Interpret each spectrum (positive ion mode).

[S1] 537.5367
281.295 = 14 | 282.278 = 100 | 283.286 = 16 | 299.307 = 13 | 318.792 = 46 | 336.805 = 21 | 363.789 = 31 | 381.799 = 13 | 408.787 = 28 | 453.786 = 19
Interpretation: Tentatively N-[2-(hexadecanoylamino)ethyl]hexadecanamide, CCCCCCCCCCCCCCCC(=O)NCCNC(=O)CCCCCCCCCCCCCCC or a related isomer (C34H68N2O2, [M+H]+). Some main peaks are unassigned, so the spectrum may be mixed. tR 686 s.

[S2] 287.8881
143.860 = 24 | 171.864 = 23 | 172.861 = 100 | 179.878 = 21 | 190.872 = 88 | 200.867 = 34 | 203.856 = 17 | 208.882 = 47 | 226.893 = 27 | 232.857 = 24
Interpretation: Likely inorganic or metal-containing ion. (p = 0.80). tR 740 s.

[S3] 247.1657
83.059 = 3 | 107.059 = 11 "C6H7N2+ (loss of C6H12N4)" | 108.062 = 1 | 124.086 = 100 "C6H10N3+ (loss of C6H9N3)" | 125.089 = 7 | 148.087 = 22 "C8H10N3+ (loss of C4H9N3)" | 149.090 = 3 | 150.104 = 1 | 165.112 = 9 "C8H13N4+ (loss of C4H6N2)" | 206.137 = 1
Interpretation: Best ion formula, uncertain: C12H19N6+. (p = 0.74). tR 730 s.

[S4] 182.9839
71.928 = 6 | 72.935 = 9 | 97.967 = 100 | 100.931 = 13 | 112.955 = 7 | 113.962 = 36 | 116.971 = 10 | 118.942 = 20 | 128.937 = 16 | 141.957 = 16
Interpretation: Likely inorganic or metal-containing ion. (p = 0.80). tR 743 s.

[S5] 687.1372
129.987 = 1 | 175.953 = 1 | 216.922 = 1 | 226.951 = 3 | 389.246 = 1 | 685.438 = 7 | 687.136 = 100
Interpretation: Likely inorganic or metal-containing ion. A better scan would help confirm this. (p = 0.77). tR 702 s.

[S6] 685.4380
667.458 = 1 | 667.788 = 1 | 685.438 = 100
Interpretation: Composition C42H63NaO4P+; not identified further. This ion alone may not settle the call. tR 688 s.

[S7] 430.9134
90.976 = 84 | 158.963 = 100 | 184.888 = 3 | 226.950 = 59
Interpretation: Likely inorganic or metal-containing ion. (p = 0.80). tR 729 s.

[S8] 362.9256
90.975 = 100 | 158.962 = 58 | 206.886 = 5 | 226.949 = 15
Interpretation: Likely salt cluster ion: C5H5O10Na6+. (p = 0.94). tR 730 s.

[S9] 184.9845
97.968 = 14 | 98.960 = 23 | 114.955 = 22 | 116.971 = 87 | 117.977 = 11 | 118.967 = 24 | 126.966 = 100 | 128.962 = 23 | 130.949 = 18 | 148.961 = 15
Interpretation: Likely inorganic or metal-containing ion. (p = 0.80). tR 732 s.

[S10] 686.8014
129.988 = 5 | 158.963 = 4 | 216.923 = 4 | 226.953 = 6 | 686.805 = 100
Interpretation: Likely inorganic or metal-containing ion. A better scan would help confirm this. (p = 0.77). tR 696 s.

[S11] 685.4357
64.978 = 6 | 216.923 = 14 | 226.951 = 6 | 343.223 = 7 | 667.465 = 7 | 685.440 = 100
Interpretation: Best ion formula, uncertain: C42H63NaO4P+. This ion alone may not settle the call. tR 694 s.

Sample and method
Source: Homo sapiens
Acquired on: maXis
Preparation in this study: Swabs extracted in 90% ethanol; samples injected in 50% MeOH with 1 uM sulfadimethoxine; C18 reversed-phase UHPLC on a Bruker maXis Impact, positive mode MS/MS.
Material: vaginal swab
Method: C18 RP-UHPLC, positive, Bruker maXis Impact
Clinical group: pregnant
Treatment: before probiotic supplement
Study: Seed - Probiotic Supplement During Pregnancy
